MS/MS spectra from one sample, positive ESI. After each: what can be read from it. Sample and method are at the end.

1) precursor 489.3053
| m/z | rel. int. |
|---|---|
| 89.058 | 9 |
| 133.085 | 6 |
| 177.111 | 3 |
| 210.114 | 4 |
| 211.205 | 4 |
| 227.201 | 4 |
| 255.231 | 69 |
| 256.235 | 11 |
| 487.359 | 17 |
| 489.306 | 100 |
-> Ion formula probably C25H45O9+. This spectrum alone may not be enough to confirm it. Estimated probability 0.72. Eluted at 405 s.
Fragment ions: m/z 177.111 C8H17O4+; m/z 211.205 C14H27O+; m/z 227.201 C14H27O2+; m/z 255.231 C16H31O2+; m/z 489.306 precursor

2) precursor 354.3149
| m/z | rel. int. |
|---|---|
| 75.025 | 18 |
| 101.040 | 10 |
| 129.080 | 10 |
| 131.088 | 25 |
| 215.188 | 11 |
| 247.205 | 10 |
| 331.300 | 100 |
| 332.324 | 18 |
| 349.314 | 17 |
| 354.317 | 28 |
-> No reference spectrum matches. No confident formula. Eluted at 495 s.

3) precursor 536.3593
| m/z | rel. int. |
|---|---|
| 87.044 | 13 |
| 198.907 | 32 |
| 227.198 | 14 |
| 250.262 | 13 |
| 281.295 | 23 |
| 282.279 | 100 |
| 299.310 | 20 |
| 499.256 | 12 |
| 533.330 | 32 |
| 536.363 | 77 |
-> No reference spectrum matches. No confident formula. Low-mass fragments fit 87.044 C4H7O2+. Eluted at 550 s.

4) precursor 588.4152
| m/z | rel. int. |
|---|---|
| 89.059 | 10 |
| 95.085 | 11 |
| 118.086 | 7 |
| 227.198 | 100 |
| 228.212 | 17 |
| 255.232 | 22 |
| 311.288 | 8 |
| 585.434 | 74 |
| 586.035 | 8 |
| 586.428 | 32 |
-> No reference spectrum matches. No confident formula. Low-mass fragments fit 118.086 C5H12NO2+, 95.085 C7H11+, 89.059 C4H9O2+. Eluted at 514 s.

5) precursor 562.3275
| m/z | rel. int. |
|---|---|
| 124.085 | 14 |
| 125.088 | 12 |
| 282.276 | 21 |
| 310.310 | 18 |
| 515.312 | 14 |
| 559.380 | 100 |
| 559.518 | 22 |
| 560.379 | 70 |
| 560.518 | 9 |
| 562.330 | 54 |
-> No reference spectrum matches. No confident formula. Eluted at 594 s.

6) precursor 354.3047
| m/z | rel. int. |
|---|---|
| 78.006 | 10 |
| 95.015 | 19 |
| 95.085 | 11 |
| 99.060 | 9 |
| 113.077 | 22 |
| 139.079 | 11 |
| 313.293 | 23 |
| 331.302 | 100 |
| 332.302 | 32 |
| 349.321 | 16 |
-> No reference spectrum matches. No confident formula. Low-mass fragments fit 95.085 C7H11+. Eluted at 470 s.

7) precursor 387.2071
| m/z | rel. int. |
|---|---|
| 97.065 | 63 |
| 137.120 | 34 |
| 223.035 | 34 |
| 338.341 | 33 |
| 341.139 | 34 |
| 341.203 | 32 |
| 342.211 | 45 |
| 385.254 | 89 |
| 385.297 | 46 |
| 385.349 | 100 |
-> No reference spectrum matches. No confident formula. Neutral losses: CH2O2 to 341.203. Eluted at 561 s.

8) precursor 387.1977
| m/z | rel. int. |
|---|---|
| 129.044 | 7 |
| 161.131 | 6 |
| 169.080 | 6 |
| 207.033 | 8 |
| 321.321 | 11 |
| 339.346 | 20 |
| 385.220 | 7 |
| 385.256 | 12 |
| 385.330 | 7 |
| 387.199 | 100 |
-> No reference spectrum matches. No confident formula. Low-mass fragments fit 161.131 C12H17+. Eluted at 556 s.

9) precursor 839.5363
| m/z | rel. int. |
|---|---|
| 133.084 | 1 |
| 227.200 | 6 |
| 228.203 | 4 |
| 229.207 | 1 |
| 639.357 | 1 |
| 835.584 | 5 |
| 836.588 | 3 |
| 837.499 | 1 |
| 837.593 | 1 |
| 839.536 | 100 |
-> Tentatively CCCCCCCCCCCC(=O)OCCOCCOCCOCCOCCOCCOCCOCCOCCOCCOCCOCCOCCOCCO or a related isomer (C40H80O16, [M+Na]+). Eluted at 373 s.

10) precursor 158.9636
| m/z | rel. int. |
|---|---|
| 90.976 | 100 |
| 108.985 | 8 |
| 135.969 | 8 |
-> Reads as inorganic or metal-containing ion. Estimated probability 0.80. Eluted at 611 s.

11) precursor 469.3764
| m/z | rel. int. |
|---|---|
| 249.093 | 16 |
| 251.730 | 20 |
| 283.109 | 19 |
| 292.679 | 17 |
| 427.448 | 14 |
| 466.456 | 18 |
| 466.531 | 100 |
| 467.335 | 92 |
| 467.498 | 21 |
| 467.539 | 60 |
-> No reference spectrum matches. No confident formula. Eluted at 512 s.

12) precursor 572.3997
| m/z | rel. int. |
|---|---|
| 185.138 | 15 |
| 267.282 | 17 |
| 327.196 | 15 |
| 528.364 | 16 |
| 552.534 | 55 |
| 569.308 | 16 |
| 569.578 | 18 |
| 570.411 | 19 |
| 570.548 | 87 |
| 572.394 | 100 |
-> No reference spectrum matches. No confident formula. Eluted at 576 s.

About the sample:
Organism or sample type: Homo sapiens
Instrument: maXis impact HD
Sample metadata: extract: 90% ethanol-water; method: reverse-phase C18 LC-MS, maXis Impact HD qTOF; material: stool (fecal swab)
Study: American Gut Phase 1 - Metabolomics
Keywords: human, stool, fecal, metabolome
MassIVE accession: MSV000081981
